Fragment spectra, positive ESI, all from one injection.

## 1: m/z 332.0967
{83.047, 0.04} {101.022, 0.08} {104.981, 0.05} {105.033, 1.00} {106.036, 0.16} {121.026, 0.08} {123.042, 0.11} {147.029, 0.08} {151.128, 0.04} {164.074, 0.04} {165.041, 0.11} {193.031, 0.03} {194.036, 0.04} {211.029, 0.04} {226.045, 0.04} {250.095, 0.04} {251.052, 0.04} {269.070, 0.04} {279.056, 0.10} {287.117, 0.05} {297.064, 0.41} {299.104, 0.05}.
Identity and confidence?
C13H18NO9+; most likely C13H14O9 as [M+NH4]+. No structure assigned. This scan alone may not settle the call. Estimated probability 0.93. RT = 1.0 min.
Peak assignments: 101.022 C4H5O3+; 104.981 C2HO5+; 105.033 C7H5O+; 147.029 C5H7O5+
Structure candidates for C13H14O9 [M+NH4]+, most likely first: 0.45 2-benzoyloxy-3,4,5-trihydroxyhexanedioic acid, O=C(OC(C(=O)O)C(O)C(O)C(O)C(=O)O)c1ccccc1; 0.04 O=C(OC(C(O)C(=O)O)C(O)C(O)C(=O)O)c1ccccc1 (in silico); 0.51 something else

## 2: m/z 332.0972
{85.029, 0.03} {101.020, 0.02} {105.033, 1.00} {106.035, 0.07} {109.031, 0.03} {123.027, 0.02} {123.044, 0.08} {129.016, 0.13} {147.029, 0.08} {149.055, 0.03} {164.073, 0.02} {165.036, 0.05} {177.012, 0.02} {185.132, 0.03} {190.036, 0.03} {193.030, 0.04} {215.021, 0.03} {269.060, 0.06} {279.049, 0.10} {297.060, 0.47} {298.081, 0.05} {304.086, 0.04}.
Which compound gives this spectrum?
[M+NH4]+ of C13H14O9; best candidate, uncertain: 2-benzoyloxy-3,4,5-trihydroxyhexanedioic acid, O=C(OC(C(=O)O)C(O)C(O)C(O)C(=O)O)c1ccccc1. Estimated probability 0.54. RT = 1.0 min.
Peak assignments: 105.033 C7H5O+; 123.044 C7H7O2+; 129.016 C5H5O4+; 147.029 C5H7O5+; 279.049 C13H11O7+ (2 H2O + NH3 lost); 297.060 C13H13O8+ (H2O + NH3 lost)
Structure candidates for C13H14O9 [M+NH4]+, most likely first: 0.54 2-benzoyloxy-3,4,5-trihydroxyhexanedioic acid, O=C(OC(C(=O)O)C(O)C(O)C(O)C(=O)O)c1ccccc1; 0.46 something else

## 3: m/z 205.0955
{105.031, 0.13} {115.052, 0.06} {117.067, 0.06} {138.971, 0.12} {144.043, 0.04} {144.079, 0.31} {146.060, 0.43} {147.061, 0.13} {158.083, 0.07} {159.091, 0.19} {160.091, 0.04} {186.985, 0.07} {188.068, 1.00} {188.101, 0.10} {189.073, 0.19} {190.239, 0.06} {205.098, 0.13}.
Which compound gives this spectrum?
Likely Tryptophan, NC(Cc1c[nH]c2ccccc12)C(=O)O (C11H12N2O2, [M+H]+). Likely class: Indoles and derivatives. Estimated probability 0.81. RT = 1.1 min.
Peak assignments: 117.067 C4H9N2O2+ (C7H4 lost); 144.043 C9H6NO+ (C2H7NO lost); 144.079 C10H10N+ (CH3NO2 lost); 146.060 C9H8NO+ (C2H5NO lost); 159.091 C10H11N2+ tryptophan immonium; 188.068 C11H10NO2+ (NH3 lost); 205.098 C11H13N2O2+ precursor
Structure candidates for C11H12N2O2 [M+H]+, most likely first: 0.81 Tryptophan, NC(Cc1c[nH]c2ccccc12)C(=O)O; 0.19 something else

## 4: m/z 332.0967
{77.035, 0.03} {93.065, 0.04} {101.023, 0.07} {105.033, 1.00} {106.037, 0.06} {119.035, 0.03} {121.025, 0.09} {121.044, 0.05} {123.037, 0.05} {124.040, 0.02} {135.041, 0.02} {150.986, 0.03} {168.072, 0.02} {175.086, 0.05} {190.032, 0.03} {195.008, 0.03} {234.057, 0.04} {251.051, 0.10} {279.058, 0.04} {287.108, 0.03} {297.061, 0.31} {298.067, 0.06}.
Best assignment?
C13H18NO9+; most likely C13H14O9 as [M+NH4]+. No structure assigned. This scan alone may not settle the call. Estimated probability 0.93. RT = 1.1 min.
Peak assignments: 101.023 C4H5O3+; 105.033 C7H5O+; 297.061 C13H13O8+ (H2O + NH3 lost)
Structure candidates for C13H14O9 [M+NH4]+, most likely first: 0.45 2-benzoyloxy-3,4,5-trihydroxyhexanedioic acid, O=C(OC(C(=O)O)C(O)C(O)C(O)C(=O)O)c1ccccc1; 0.04 O=C(OC(C(O)C(=O)O)C(O)C(O)C(=O)O)c1ccccc1 (in silico); 0.51 something else

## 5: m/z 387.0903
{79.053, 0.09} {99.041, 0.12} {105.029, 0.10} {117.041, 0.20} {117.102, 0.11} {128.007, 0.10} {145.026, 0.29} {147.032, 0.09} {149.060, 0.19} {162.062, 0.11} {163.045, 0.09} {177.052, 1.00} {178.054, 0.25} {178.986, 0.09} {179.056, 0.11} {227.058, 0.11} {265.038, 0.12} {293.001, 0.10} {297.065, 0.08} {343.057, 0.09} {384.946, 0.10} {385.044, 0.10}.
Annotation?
Composition C16H19O11+; not identified further. This scan alone may not settle the call. Some main peaks are unassigned, so the spectrum may be mixed. RT = 1.1 min

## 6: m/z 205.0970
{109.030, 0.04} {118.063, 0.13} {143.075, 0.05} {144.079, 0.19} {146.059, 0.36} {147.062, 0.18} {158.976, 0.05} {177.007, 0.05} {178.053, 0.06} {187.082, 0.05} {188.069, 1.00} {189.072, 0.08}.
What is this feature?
Likely Tryptophan, NC(Cc1c[nH]c2ccccc12)C(=O)O (C11H12N2O2, [M+H]+). This scan alone may not settle the call. Estimated probability 0.72. RT = 1.1 min.
Peak assignments: 144.079 C10H10N+ (CH3NO2 lost); 146.059 C9H8NO+ (C2H5NO lost); 188.069 C11H10NO2+ (NH3 lost)
Structure candidates for C11H12N2O2 [M+H]+, most likely first: 0.72 Tryptophan, NC(Cc1c[nH]c2ccccc12)C(=O)O; 0.28 something else

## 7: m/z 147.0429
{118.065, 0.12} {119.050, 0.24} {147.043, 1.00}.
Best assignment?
Composition C9H7O2+; not identified further. This scan alone may not settle the call. Estimated probability 0.91. RT = 1.2 min.
Peak assignments: 119.050 C8H7O+ (CO lost); 147.043 C9H7O2+ precursor

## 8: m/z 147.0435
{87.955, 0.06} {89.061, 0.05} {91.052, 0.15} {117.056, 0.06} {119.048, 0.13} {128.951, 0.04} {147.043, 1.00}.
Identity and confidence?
Tentative composition C9H7O2+. RT = 1.2 min

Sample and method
Species: Citrus sinensis
Acquired on: maXis 4G
Material: leaf
Extract: ethanol (100%)
Study: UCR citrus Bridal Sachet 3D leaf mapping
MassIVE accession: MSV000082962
